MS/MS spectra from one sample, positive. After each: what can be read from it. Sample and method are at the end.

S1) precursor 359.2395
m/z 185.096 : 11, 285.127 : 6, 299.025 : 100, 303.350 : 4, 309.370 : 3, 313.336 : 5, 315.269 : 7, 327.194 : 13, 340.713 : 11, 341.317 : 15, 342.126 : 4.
Reads as siloxane background ion. A better scan would help confirm this. (p = 0.93). tR 11.8 min.

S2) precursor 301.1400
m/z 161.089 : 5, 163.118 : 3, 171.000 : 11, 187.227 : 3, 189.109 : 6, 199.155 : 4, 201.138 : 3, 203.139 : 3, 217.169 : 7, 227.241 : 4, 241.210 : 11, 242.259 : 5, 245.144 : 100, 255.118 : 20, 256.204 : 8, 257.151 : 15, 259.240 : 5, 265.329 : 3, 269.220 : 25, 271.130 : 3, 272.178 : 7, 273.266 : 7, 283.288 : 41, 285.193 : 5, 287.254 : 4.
Ion formula probably C16H22NaO4+. Another ion of the same compound would help confirm this. Some main peaks are unassigned, so the spectrum may be mixed. tR 11.8 min.

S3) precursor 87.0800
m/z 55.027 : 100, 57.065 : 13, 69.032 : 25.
Ion formula probably C5H11O+. Some main peaks are unassigned, so the spectrum may be mixed. tR 11.8 min.

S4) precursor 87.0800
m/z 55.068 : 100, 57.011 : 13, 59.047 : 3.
Ion formula probably C5H11O+. Some main peaks are unassigned, so the spectrum may be mixed. tR 11.7 min.

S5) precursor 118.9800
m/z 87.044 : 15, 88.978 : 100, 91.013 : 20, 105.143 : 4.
Reads as inorganic or metal-containing ion. A better scan would help confirm this. (p = 0.78). tR 11.7 min.

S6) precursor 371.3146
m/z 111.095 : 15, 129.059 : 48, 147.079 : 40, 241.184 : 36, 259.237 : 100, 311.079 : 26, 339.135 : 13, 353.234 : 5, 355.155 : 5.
Ion formula probably C22H43O4+. A better scan would help confirm this. Some main peaks are unassigned, so the spectrum may be mixed. tR 11.7 min.

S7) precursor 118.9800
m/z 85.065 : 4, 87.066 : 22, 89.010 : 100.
Reads as inorganic or metal-containing ion. A better scan would help confirm this. (p = 0.78). tR 11.8 min.

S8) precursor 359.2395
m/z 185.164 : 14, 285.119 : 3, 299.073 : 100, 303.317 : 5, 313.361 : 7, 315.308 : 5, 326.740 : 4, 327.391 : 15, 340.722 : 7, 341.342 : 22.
Reads as siloxane background ion. A better scan would help confirm this. (p = 0.93). tR 11.8 min.

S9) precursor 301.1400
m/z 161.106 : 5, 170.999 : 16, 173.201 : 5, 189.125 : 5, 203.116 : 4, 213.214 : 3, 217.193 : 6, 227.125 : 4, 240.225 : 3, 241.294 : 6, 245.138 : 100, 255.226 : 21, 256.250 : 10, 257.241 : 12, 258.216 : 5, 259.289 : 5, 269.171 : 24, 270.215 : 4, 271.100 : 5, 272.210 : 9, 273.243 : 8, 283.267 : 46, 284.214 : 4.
Ion formula probably C16H22NaO4+. Another ion of the same compound would help confirm this. Some main peaks are unassigned, so the spectrum may be mixed. tR 11.8 min.

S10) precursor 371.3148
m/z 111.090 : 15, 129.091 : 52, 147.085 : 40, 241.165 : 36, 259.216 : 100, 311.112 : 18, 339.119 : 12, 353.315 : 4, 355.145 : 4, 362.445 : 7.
Ion formula probably C22H43O4+. A better scan would help confirm this. Some main peaks are unassigned, so the spectrum may be mixed. tR 11.6 min.

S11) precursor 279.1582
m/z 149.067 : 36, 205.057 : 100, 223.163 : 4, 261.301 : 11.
Ion formula probably C16H23O4+. A better scan would help confirm this. Some main peaks are unassigned, so the spectrum may be mixed. tR 11.8 min.

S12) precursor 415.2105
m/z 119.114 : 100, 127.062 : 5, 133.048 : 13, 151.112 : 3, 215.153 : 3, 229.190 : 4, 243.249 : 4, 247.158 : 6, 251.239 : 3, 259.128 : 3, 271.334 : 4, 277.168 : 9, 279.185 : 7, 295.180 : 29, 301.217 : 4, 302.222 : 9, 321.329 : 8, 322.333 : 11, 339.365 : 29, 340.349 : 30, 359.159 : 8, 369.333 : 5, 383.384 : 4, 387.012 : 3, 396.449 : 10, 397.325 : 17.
Ion formula probably C24H31O6+. A better scan would help confirm this. Some main peaks are unassigned, so the spectrum may be mixed. tR 11.6 min.

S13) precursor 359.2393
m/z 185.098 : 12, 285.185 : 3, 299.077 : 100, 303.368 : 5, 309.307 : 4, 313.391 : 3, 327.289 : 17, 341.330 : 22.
Reads as siloxane background ion. A better scan would help confirm this. (p = 0.93). tR 11.8 min.

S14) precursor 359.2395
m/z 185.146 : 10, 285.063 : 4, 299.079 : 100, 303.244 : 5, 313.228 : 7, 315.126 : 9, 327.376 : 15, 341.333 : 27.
Reads as siloxane background ion. A better scan would help confirm this. (p = 0.93). tR 11.8 min.

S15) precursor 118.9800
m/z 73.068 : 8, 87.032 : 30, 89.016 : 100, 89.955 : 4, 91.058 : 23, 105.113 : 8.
Reads as inorganic or metal-containing ion. A better scan would help confirm this. (p = 0.78). tR 11.7 min.

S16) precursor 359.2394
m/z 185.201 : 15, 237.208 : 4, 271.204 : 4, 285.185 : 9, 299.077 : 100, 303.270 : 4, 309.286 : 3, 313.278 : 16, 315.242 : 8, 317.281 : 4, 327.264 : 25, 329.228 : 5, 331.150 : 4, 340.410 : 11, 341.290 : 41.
Reads as siloxane background ion. A better scan would help confirm this. (p = 0.92). tR 11.7 min.

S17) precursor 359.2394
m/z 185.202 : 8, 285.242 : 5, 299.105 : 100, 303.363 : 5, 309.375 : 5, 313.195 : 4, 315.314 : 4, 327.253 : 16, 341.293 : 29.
Reads as siloxane background ion. A better scan would help confirm this. (p = 0.93). tR 11.8 min.

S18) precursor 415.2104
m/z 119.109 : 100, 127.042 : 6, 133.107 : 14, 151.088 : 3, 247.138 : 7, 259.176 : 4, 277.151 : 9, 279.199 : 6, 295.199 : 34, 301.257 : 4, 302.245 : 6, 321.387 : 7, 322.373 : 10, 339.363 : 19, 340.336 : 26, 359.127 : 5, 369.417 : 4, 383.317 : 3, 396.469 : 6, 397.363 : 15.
Ion formula probably C24H31O6+. A better scan would help confirm this. Some main peaks are unassigned, so the spectrum may be mixed. tR 11.6 min.

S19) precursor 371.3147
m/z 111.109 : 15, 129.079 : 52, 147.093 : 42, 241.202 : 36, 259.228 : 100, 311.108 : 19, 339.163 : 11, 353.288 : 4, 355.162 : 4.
Ion formula probably C22H43O4+. A better scan would help confirm this. Some main peaks are unassigned, so the spectrum may be mixed. tR 11.6 min.

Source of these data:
Organism or sample type: Homo sapiens
Acquired on: LTQ Orbitrap Velos (Thermo Scientific)
Material: maternal plasma
Project: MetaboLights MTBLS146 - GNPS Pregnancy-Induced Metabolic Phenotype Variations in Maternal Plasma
